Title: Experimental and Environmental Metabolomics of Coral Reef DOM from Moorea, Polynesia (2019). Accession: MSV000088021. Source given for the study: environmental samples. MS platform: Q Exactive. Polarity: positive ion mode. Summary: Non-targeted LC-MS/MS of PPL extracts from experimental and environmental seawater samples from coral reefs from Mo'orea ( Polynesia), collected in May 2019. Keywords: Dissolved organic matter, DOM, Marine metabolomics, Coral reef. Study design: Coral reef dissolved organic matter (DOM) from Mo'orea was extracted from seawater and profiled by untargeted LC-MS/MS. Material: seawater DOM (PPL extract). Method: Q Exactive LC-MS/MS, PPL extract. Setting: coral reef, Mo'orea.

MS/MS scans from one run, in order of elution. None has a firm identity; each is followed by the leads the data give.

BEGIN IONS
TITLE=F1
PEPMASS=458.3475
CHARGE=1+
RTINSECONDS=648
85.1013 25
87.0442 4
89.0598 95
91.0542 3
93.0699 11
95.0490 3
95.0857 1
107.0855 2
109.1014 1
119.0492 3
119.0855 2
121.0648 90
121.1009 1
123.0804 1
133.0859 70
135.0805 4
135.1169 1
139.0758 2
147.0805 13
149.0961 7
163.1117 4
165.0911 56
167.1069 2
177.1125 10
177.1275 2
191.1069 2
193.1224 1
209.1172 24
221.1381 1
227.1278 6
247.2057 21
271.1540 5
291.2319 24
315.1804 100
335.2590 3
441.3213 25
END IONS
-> [M+NH4]+ of C25H44O6; a weak lead is CCCCCCCCCc1ccc(OCCOCCOCCOCCOCCO)cc1 or something close to it. Class: Benzene and substituted derivatives. Confidence 0.51.
Assigned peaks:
- m/z 85.1013 C6H13+
- m/z 87.0442 C4H7O2+
- m/z 93.0699 C7H9+
- m/z 121.0648 C8H9O+
- m/z 147.0805 C10H11O+
- m/z 149.0961 C10H13O+
- m/z 165.0911 C10H13O2+
- m/z 209.1172 C12H17O3+
- m/z 227.1278 C12H19O4+
- m/z 247.2057 C17H27O+
- m/z 271.1540 C14H23O5+
- m/z 315.1804 C16H27O6+
- m/z 441.3213 C25H45O6+
Chance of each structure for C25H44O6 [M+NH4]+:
- CCCCCCC(C)(C)c1ccc(OCCOCCOCCOCCOCCO)cc1, p=0.28
- CCCCCCCCCc1ccc(OCCOCCOCCOCCOCCO)cc1, p=0.14
- other, p=0.58

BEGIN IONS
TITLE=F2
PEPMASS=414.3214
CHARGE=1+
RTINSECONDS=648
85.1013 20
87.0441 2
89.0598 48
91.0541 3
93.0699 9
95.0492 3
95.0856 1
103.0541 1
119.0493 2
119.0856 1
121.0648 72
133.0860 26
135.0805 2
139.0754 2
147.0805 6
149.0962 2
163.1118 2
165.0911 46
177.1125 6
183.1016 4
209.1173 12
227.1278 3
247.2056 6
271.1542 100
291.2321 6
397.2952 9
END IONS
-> Ion C23H44NO5+, likely [M+NH4]+ of C23H40O5; structure open. Confidence 1.00.
Assigned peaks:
- m/z 85.1013 C6H13+
- m/z 93.0699 C7H9+
- m/z 121.0648 C8H9O+
- m/z 147.0805 C10H11O+
- m/z 165.0911 C10H13O2+
- m/z 183.1016 C10H15O3+
- m/z 209.1173 C12H17O3+
- m/z 271.1542 C14H23O5+
- m/z 397.2952 C23H41O5+
Chance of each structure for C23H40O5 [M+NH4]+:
- CCCCCCC(C)(C)c1ccc(OCCOCCOCCOCCO)cc1, p=0.30
- other, p=0.70

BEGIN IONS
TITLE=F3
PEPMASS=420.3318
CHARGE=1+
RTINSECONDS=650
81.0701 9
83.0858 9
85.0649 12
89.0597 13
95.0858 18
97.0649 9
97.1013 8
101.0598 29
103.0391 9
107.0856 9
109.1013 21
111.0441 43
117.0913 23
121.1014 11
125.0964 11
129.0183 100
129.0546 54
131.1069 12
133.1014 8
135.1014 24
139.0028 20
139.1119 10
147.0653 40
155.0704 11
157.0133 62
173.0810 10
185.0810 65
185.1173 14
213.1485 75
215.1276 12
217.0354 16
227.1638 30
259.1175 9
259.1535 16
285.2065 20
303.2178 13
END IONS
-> Ion formula probably C22H46NO6+. Confidence 0.65.
Assigned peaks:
- m/z 81.0701 C6H9+
- m/z 83.0858 C6H11+
- m/z 85.0649 C5H9O+
- m/z 95.0858 C7H11+
- m/z 97.0649 C6H9O+
- m/z 97.1013 C7H13+
- m/z 101.0598 C5H9O2+
- m/z 103.0391 C4H7O3+
- m/z 107.0856 C8H11+
- m/z 109.1013 C8H13+
- m/z 111.0441 C6H7O2+
- m/z 117.0913 C6H13O2+
- m/z 121.1014 C9H13+
- m/z 125.0964 C8H13O+
- m/z 129.0183 C5H5O4+
- m/z 129.0546 C6H9O3+
- m/z 131.1069 C7H15O2+
- m/z 133.1014 C10H13+
- m/z 135.1014 C6H15O3+
- m/z 139.1119 C9H15O+
- m/z 147.0653 C6H11O4+
- m/z 155.0704 C8H11O3+
- m/z 173.0810 C8H13O4+
- m/z 185.0810 C9H13O4+
- m/z 185.1173 C10H17O3+
- m/z 213.1485 C12H21O3+
- m/z 215.1276 C11H19O4+
- m/z 227.1638 C13H23O3+

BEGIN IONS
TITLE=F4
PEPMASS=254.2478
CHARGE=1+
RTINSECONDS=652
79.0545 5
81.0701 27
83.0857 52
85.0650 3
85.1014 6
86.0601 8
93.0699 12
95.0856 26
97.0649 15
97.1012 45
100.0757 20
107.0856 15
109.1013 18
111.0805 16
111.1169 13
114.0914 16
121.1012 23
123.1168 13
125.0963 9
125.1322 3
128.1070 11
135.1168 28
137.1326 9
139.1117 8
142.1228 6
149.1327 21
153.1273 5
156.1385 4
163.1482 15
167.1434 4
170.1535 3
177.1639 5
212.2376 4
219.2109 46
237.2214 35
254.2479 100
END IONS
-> Ion C16H32NO+, likely [M+H]+ of C16H31NO; structure open. Class: Fatty Acyls. Confidence 0.74.
Assigned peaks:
- m/z 79.0545 C6H7+
- m/z 81.0701 C6H9+
- m/z 83.0857 C6H11+
- m/z 85.0650 C5H9O+
- m/z 85.1014 C6H13+
- m/z 86.0601 C4H8NO+
- m/z 93.0699 C7H9+
- m/z 95.0856 C7H11+
- m/z 97.0649 C6H9O+
- m/z 97.1012 C7H13+
- m/z 100.0757 C5H10NO+
- m/z 107.0856 C8H11+
- m/z 109.1013 C8H13+
- m/z 111.0805 C7H11O+
- m/z 111.1169 C8H15+
- m/z 114.0914 C6H12NO+
- m/z 121.1012 C9H13+
- m/z 123.1168 C9H15+
- m/z 125.0963 C8H13O+
- m/z 125.1322 C9H17+
- m/z 128.1070 C7H14NO+
- m/z 135.1168 C10H15+
- m/z 137.1326 C10H17+
- m/z 139.1117 C9H15O+
- m/z 142.1228 C8H16NO+
- m/z 153.1273 C10H17O+
- m/z 156.1385 C9H18NO+
- m/z 167.1434 C11H19O+
- m/z 170.1535 C10H20NO+
- m/z 177.1639 C13H21+
- m/z 212.2376 C14H30N+
- m/z 219.2109 C16H27+
- m/z 237.2214 C16H29O+
- m/z 254.2479 C16H32NO+ precursor

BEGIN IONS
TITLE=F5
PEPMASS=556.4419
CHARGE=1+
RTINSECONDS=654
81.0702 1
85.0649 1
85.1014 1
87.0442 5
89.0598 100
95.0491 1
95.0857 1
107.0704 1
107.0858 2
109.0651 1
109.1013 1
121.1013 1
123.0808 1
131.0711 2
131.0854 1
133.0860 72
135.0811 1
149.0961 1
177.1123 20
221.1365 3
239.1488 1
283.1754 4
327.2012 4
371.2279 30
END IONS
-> Likely Octaethylene glycol monododecyl ether, CCCCCCCCCCCCOCCOCCOCCOCCOCCOCCOCCOCCO or a close isomer (C28H58O9, [M+NH4]+). Class: Organooxygen compounds. Confidence 0.71.
Assigned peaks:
- m/z 87.0442 C4H7O2+
- m/z 89.0598 C4H9O2+
- m/z 133.0860 C6H13O3+
- m/z 177.1123 C8H17O4+
- m/z 283.1754 C12H27O7+
- m/z 371.2279 C16H35O9+
Chance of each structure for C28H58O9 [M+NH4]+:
- Octaethylene glycol monododecyl ether, CCCCCCCCCCCCOCCOCCOCCOCCOCCOCCOCCOCCO, p=0.71
- other, p=0.29

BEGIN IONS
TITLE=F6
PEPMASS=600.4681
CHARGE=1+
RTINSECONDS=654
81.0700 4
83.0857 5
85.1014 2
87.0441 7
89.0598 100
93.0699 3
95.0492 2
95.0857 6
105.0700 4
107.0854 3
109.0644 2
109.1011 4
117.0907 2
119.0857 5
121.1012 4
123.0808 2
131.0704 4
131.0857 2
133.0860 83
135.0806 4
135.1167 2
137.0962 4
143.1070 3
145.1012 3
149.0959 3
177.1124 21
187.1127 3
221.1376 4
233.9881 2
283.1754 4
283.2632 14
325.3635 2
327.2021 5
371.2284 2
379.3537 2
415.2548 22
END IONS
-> Likely Polidocanol, CCCCCCCCCCCCOCCOCCOCCOCCOCCOCCOCCOCCOCCO or a close isomer (C30H62O10, [M+NH4]+). Class: Organooxygen compounds. Confidence 0.83.
Assigned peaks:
- m/z 81.0700 C6H9+
- m/z 83.0857 C6H11+
- m/z 87.0441 C4H7O2+
- m/z 89.0598 C4H9O2+
- m/z 95.0857 C7H11+
- m/z 119.0857 C9H11+
- m/z 133.0860 C6H13O3+
- m/z 177.1124 C8H17O4+
- m/z 283.2632 C18H35O2+
- m/z 327.2021 C14H31O8+
- m/z 415.2548 C18H39O10+
Chance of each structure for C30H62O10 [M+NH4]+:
- Polidocanol, CCCCCCCCCCCCOCCOCCOCCOCCOCCOCCOCCOCCOCCO, p=0.83
- other, p=0.17

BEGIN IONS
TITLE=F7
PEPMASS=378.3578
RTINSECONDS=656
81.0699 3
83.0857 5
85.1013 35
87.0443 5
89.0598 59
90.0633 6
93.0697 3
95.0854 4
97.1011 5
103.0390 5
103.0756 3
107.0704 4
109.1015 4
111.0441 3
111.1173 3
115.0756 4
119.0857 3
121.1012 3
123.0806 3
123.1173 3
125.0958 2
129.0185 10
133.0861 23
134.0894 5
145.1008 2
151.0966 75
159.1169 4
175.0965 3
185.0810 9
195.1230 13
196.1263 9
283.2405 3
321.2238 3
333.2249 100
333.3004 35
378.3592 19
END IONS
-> Ion formula probably C21H48NO4+. Confidence 0.89.
Assigned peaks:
- m/z 83.0857 C6H11+
- m/z 85.1013 C6H13+
- m/z 87.0443 C4H7O2+
- m/z 97.1011 C7H13+
- m/z 103.0390 C4H7O3+
- m/z 109.1015 C8H13+
- m/z 115.0756 C6H11O2+
- m/z 151.0966 C6H15O4+
- m/z 333.3004 C19H41O4+
- m/z 378.3592 C21H48NO4+ precursor

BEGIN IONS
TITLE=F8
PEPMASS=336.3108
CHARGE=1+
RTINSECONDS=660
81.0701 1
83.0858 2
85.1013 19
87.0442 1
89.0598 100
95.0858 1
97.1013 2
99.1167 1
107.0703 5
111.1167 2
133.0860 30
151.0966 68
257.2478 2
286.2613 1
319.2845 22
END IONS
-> Likely Triethylene Glycol Monododecyl Ether, CCCCCCCCCCCCOCCOCCOCCO or a close isomer (C18H38O4, [M+NH4]+). Class: Organooxygen compounds. Confidence 0.72.
Assigned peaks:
- m/z 85.1013 C6H13+
- m/z 107.0703 C4H11O3+
- m/z 151.0966 C6H15O4+
- m/z 319.2845 C18H39O4+
Chance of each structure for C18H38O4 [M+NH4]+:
- Triethylene Glycol Monododecyl Ether, CCCCCCCCCCCCOCCOCCOCCO, p=0.72
- 2-[2-[2-(10-methylundecoxy)ethoxy]ethoxy]ethanol, CC(C)CCCCCCCCCOCCOCCOCCO, p=0.06
- 2-[2-[2-(3-methylundecoxy)ethoxy]ethoxy]ethanol, CCCCCCCCC(C)CCOCCOCCOCCO, p=0.05
- 2-[2-[2-(9-methylundecoxy)ethoxy]ethoxy]ethanol, CCC(C)CCCCCCCCOCCOCCOCCO, p=0.04
- 2-[2-[2-(5-methylundecoxy)ethoxy]ethoxy]ethanol, CCCCCCC(C)CCCCOCCOCCOCCO, p=0.03
- other, p=0.10
